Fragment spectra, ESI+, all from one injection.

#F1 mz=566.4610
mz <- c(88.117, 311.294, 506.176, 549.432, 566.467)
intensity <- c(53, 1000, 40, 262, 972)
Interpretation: Candidate ion formulas, none certain: C34H64NO3S+ 0.57. If C34H64NO3S+: main product ions: 549.432 C34H61O3S+, 311.294 C20H39O2+. Eluted at 3.8 min.

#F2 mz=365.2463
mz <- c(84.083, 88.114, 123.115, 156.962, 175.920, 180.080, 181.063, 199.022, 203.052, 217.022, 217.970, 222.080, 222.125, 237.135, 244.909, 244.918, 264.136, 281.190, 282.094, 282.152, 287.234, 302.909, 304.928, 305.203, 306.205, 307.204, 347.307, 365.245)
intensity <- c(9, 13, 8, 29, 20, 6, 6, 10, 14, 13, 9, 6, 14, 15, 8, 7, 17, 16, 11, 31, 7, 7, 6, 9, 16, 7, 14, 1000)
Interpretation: Ion formula probably C23H34NaO2+. This ion alone may not settle the call. Eluted at 3.8 min.

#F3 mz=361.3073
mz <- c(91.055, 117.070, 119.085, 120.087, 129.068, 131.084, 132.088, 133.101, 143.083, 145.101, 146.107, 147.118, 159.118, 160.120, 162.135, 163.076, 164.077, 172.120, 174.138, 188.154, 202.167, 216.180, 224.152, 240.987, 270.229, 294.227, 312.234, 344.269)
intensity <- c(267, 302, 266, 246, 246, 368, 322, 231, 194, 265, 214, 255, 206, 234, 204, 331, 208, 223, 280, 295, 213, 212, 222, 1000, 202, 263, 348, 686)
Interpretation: Fragments with one fitting formula: 147.118 C11H15+, 145.101 C11H13+, 133.101 C10H13+, 119.085 C9H11+, 117.070 C9H9+, 91.055 C7H7+. Often a marker: 91.055 (benzyl or tropylium); isomers are possible. Eluted at 3.8 min.

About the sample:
Species: Mus musculus
Material: retina
Enos background: +/+
Health: diabetic
Genotype: db/db
Title: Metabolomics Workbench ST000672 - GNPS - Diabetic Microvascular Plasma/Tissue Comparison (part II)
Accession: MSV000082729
